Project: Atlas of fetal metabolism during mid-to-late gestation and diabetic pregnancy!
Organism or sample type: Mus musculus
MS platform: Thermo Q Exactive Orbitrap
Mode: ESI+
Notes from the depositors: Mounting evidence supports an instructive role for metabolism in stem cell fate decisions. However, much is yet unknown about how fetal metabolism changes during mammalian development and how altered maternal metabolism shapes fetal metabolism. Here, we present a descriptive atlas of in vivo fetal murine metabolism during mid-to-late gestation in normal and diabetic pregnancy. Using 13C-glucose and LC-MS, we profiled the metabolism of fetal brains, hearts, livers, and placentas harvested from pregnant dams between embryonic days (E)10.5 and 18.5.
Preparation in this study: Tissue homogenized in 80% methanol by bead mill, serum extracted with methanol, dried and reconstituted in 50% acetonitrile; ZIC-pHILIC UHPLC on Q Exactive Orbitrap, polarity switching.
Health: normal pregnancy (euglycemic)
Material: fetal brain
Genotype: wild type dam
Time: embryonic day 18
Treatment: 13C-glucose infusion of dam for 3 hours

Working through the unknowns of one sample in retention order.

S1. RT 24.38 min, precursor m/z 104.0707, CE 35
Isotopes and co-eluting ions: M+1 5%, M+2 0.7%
{"ms2": [[57.0342, 213, "C3H5O+ (CH5NO lost)"], [58.0657, 140, "C3H8N+ (CH2O2 lost)"], [83.9477, 80], [86.0603, 999, "C4H8NO+ (H2O lost)"], [104.0708, 907, "C4H10NO2+ precursor"]]}
Which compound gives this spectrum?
[M+H]+ of C4H9NO2; best candidate, uncertain: 3-aminoisobutanoic acid, CC(CN)C(=O)O.
Possible structures for C4H9NO2 [M+H]+ (probability): 3-aminoisobutanoic acid, CC(CN)C(=O)O 62%; something else 38%

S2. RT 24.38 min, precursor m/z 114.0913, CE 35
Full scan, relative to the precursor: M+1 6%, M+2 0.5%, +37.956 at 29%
{"ms2": [[56.4128, 203], [63.1533, 221], [70.0658, 999, "C4H8N+ (C2H4O lost)"], [88.0756, 379, "C4H10NO+ (C2H2 lost)"], [91.2879, 304]]}
What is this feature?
Ion C6H12NO+, likely [M+H]+ of C6H11NO; structure open.
Possible structures for C6H13NO2 [M+H-H2O]+ (probability): 4-(2-Hydroxyethyl)morpholine, OCCN1CCOCC1 16%; something else 84%

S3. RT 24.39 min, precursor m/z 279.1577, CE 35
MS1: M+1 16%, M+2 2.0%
{"ms2": [[149.0229, 999, "C8H5O3+"]]}
What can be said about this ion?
[M+H]+ of C16H22O4; best candidate, uncertain: MEHP, CCCCC(CC)COC(=O)c1ccccc1C(=O)O. Class: Benzene and substituted derivatives.
Possible structures for C16H22O4 [M+H]+ (probability): MEHP, CCCCC(CC)COC(=O)c1ccccc1C(=O)O 65%; Octyl hydrogen phthalate, CCCCCCCCOC(=O)c1ccccc1C(=O)O 4%; something else 31%

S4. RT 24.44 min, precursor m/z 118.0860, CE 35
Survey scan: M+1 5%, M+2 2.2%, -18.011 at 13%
{"ms2": [[53.9704, 200], [74.0606, 999, "C3H8NO+ (C2H4O lost)"], [76.2147, 262], [78.3932, 264]]}
What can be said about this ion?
Tentative composition C5H12NO2+.

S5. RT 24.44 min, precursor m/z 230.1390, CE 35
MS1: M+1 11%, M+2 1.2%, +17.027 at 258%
{"ms2": [[61.9785, 13], [63.9854, 13], [84.8670, 13], [94.9225, 15], [94.9614, 16], [99.0425, 15], [116.9115, 16], [124.0867, 67, "C6H10N3+"], [148.0859, 79, "C8H10N3+ (C4H6N2 lost)"], [172.0749, 18, "C9H8N4+•"], [189.1130, 32, "C10H13N4+ (C2H3N lost)"], [230.1396, 999, "C12H16N5+ precursor"]]}
What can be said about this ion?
The ion is C12H16N5+. This scan alone may not settle the call.

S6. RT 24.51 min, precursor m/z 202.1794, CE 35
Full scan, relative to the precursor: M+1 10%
{"ms2": [[62.0606, 84, "C2H8NO+"], [93.9270, 22], [102.0915, 309, "C5H12NO+"], [130.8982, 23], [202.1796, 999, "C11H24NO2+ precursor"]]}
Identity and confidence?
[M+H]+ of C11H23NO2, probably 4-Hydroxy-1-(2-hydroxyethyl)-2,2,6,6-tetramethylpiperidine, CC1(C)CC(O)CC(C)(C)N1CCO.
Possible structures for C11H23NO2 [M+H]+ (probability): 4-Hydroxy-1-(2-hydroxyethyl)-2,2,6,6-tetramethylpiperidine, CC1(C)CC(O)CC(C)(C)N1CCO 77%; something else 23%

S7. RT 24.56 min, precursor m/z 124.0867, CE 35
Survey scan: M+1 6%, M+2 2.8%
{"ms2": [[70.0767, 16], [83.0605, 35, "C4H7N2+ (C2H3N lost)"], [107.9690, 18], [124.0868, 999, "C6H10N3+ precursor"]]}
Which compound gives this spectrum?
Tentative composition C6H10N3+.

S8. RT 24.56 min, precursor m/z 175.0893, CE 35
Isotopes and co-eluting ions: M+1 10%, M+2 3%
{"ms2": [[86.0061, 103, "C3H4NS+ (C4H11NO lost)"], [88.0218, 998, "C3H6NS+ (C4H9NO lost)"], [130.0317, 999, "C5H8NOS+ (C2H7N lost)"], [158.0134, 55]]}
Which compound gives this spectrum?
[M+H]+ of C7H14N2OS; best candidate, uncertain: N,N-dimethylmorpholine-4-carbothioamide, CN(C)C(=S)N1CCOCC1.
Possible structures for C7H14N2OS [M+H]+ (probability): N,N-dimethylmorpholine-4-carbothioamide, CN(C)C(=S)N1CCOCC1 59%; something else 41%

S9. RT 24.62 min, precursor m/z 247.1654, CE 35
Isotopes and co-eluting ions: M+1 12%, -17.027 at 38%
{"ms2": [[124.0868, 999, "C6H10N3+"], [148.0864, 64, "C8H10N3+ (C4H9N3 lost)"], [165.1128, 43, "C8H13N4+ (C4H6N2 lost)"]]}
Annotation?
Tentative composition C12H19N6+.

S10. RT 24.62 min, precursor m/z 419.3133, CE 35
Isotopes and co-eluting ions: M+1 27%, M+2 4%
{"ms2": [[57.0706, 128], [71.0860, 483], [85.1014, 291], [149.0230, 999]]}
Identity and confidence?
Formula candidates: C26H43O4+ 0.90. Under C26H43O4+: peaks explained: 149.0230 C8H5O3+, 85.1014 C6H13+, 71.0860 C5H11+, 57.0706 C4H9+. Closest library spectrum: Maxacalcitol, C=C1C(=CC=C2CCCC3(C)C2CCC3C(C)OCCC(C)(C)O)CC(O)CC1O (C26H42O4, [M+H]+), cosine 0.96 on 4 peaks; too weak to name it.

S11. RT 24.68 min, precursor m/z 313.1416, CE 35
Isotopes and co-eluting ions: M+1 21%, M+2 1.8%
{"ms2": [[91.0545, 999, "C7H7+"], [149.0229, 407, "C8H5O3+"], [193.1330, 70]]}
Identity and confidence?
Likely Benzyl butyl phthalate, CCCCOC(=O)c1ccccc1C(=O)OCc1ccccc1 or a close isomer (C19H20O4, [M+H]+). Class: Benzene and substituted derivatives.
Possible structures for C19H20O4 [M+H]+ (probability): Benzyl butyl phthalate, CCCCOC(=O)c1ccccc1C(=O)OCc1ccccc1 86%; something else 14%

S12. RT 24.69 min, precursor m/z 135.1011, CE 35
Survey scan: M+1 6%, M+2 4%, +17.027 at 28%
{"ms2": [[53.9376, 128], [73.0652, 999, "C4H9O+ (C2H6O2 lost)"], [81.9976, 152], [88.0585, 422], [112.9690, 152]]}
What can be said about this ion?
Ion C6H15O3+, likely [M+H]+ of C6H14O3; structure open.
Possible structures for C6H14O3 [M+H]+ (probability): 2-(2-Ethoxyethoxy)ethanol, CCOCCOCCO 39%; something else 61%

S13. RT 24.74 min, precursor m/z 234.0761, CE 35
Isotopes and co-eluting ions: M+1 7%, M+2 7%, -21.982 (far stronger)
{"ms2": [[112.0734, 170, "C4H11NNaO+"], [144.9926, 999, "C3H6NaO3S+ (C4H11NO lost)"], [155.0700, 111], [173.0809, 121], [193.0952, 77], [217.1069, 141], [234.0750, 363, "C7H17NNaO4S+ precursor"]]}
Annotation?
[M+Na]+ of C7H17NO4S; best candidate, uncertain: C[N+](C)(CCO)CCCS(=O)(=O)[O-]. Class: Organic sulfonic acids and derivatives.
Possible structures for C7H17NO4S [M+Na]+ (probability): C[N+](C)(CCO)CCCS(=O)(=O)[O-] 59%; something else 41%

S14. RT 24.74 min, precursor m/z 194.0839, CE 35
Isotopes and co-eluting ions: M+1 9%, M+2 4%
{"ms2": [[71.0735, 41], [72.0813, 544, "C4H10N+"], [91.0551, 26, "C7H7+"], [123.0108, 302, "C3H7O3S+ (C4H9N lost)"], [133.9744, 32], [141.0215, 60], [147.0802, 465], [148.1115, 35], [194.0841, 999, "C7H16NO3S+ precursor"]]}
Best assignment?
Ion C7H16NO3S+, likely [M+H-H2O]+ of C7H17NO4S; structure open. This scan alone may not settle the call.
Possible structures for C7H17NO4S [M+H-H2O]+ (probability): 3-[2-hydroxypropyl(methyl)amino]propane-1-sulfonic acid, CC(O)CN(C)CCCS(=O)(=O)O 32%; something else 68%

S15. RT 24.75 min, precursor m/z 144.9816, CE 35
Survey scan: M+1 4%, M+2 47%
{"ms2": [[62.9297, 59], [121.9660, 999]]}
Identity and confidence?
Reads as inorganic or metal-containing ion. This scan alone may not settle the call.
